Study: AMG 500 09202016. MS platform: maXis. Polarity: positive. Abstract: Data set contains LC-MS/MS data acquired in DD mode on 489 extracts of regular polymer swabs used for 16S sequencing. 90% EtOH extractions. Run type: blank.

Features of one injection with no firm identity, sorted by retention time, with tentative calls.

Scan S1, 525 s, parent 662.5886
{"ions": [[662.5901,100,"C45H76NO2+ (precursor)"],[660.6190,3],[659.5821,2],[648.6503,2],[607.3829,4],[603.5593,3],[500.0365,2],[439.2034,4],[396.3328,2],[383.1378,3],[382.3593,2],[381.3381,11],[380.3327,52,"C27H42N+"],[336.2645,3],[329.0845,2],[327.0735,3],[312.2279,2],[299.2536,3],[267.1741,4,"C19H23O+"],[265.2666,4],[264.2672,3,"C18H34N+"],[201.1682,2],[167.1144,2],[156.1820,2],[143.0864,3],[98.9834,11],[85.1033,2],[81.0294,2]]}
What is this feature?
Tentative composition C45H76NO2+. A better scan would help confirm this. Confidence 0.81.

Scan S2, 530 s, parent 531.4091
{"ions": [[531.4088,22,"C30H59O5S+ (precursor)"],[529.5101,10],[391.3570,7,"C26H47O2+"],[363.2105,7],[361.2693,7],[346.2113,21],[345.2117,67],[345.1712,14],[313.2678,7],[291.2005,18],[282.2879,7],[277.2573,8],[274.1974,8],[273.1885,24,"C15H29O2S+"],[169.1931,10],[124.0470,7],[124.0131,7],[123.0110,38,"C3H7O3S+"],[121.1014,11,"C9H13+"],[118.0921,7],[111.1152,10],[105.0007,100,"C3H5O2S+"],[101.0728,7],[100.1217,13],[99.1177,11,"C7H15+"],[97.0993,13],[85.1013,40,"C6H13+"],[77.0063,7,"C2H5OS+"]]}
What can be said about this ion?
Tentatively CCCCCCCCCCCCOC(=O)CCSCCC(=O)OCCCCCCC(O)CCCCC or a related isomer (C30H58O5S, [M+H]+). A better scan would help confirm this. Confidence 0.69.
Structure candidates for C30H58O5S [M+H]+, most likely first: Didodecyl 3,3'-sulphinylbispropionate, CCCCCCCCCCCCOC(=O)CC[S+]([O-])CCC(=O)OCCCCCCCCCCCC 0.19; CCCCCCCCCCCCOC(=O)CCSCCC(=O)OCCCCCCC(O)CCCCC 0.10; none of these 0.71

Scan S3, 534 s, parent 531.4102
{"ions": [[531.4131,21,"C30H59O5S+ (precursor)"],[529.4475,8],[529.3326,6],[528.4965,8],[487.5321,7],[471.4808,6],[345.2039,36],[291.1888,8],[285.2356,7],[284.2527,10],[277.1909,7],[255.1919,7],[251.2311,6],[251.0480,9],[178.0250,8],[164.1561,8],[133.0986,8],[123.0097,32],[122.0748,9],[113.1299,6],[111.1144,7],[111.0249,8],[109.0951,9],[105.0002,100,"C3H5O2S+"],[99.1144,9],[87.0604,10],[83.0859,7,"C6H11+"],[77.0049,12,"C2H5OS+"]]}
What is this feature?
Likely formula C30H58O5S ([M+H]+, ion C30H59O5S+). Class: Carboxylic acids and derivatives. Confidence 0.81.
Structure candidates for C30H58O5S [M+H]+, most likely first: Didodecyl 3,3'-sulphinylbispropionate, CCCCCCCCCCCCOC(=O)CC[S+]([O-])CCC(=O)OCCCCCCCCCCCC 0.19; CCCCCCCCCCCCOC(=O)CCSCC(O)C(=O)OCCCCCCCCCCCC 0.03; none of these 0.78

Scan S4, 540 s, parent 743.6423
{"ions": [[313.3028,5],[312.2972,23],[311.2957,93,"C20H39O2+"],[285.2709,3],[284.2669,13],[283.2636,100,"C18H35O2+"]]}
Annotation?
Tentative composition C44H87O8+. Confidence 0.68.
Structure candidates for C44H86O8 [M+H]+, most likely first: CCCCCCCCCCCCCCCCCC(=O)OCCOCCOCCOCCOCCOC(=O)CCCCCCCCCCCCCCC 0.45; none of these 0.55

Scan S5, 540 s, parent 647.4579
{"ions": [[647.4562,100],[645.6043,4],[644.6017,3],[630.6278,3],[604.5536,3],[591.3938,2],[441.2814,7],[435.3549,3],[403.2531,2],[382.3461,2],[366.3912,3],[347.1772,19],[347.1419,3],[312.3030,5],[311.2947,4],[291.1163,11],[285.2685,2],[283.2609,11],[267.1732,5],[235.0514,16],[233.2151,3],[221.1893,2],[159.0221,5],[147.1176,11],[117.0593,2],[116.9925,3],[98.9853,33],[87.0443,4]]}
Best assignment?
Tentative composition C42H64O3P+. A better scan would help confirm this.

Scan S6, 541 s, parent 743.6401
{"ions": [[312.2975,20],[311.2943,100,"C20H39O2+"],[311.2461,2],[285.2654,2],[284.2666,17],[283.2631,93,"C18H35O2+"]]}
What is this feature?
Tentative composition C44H87O8+. Confidence 0.68.
Structure candidates for C44H86O8 [M+H]+, most likely first: CCCCCCCCCCCCCCCCCC(=O)OCCOCCOCCOCCOCCOC(=O)CCCCCCCCCCCCCCC 0.45; none of these 0.55

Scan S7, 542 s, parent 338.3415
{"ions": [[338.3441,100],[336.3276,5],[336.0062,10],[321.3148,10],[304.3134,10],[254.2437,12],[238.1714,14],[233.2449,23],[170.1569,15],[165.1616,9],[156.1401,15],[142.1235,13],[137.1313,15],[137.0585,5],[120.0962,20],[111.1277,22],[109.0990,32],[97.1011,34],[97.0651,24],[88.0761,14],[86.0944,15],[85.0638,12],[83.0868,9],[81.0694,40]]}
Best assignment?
Losses from the precursor: NH3 to 321.3148. Formula: undetermined. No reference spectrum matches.

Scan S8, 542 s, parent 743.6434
{"ions": [[312.2978,21],[311.2950,93,"C20H39O2+"],[284.2674,16],[283.2630,100,"C18H35O2+"]]}
Annotation?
Tentative composition C44H87O8+. Confidence 0.68.
Structure candidates for C44H86O8 [M+H]+, most likely first: CCCCCCCCCCCCCCCCCC(=O)OCCOCCOCCOCCOCCOC(=O)CCCCCCCCCCCCCCC 0.45; none of these 0.55
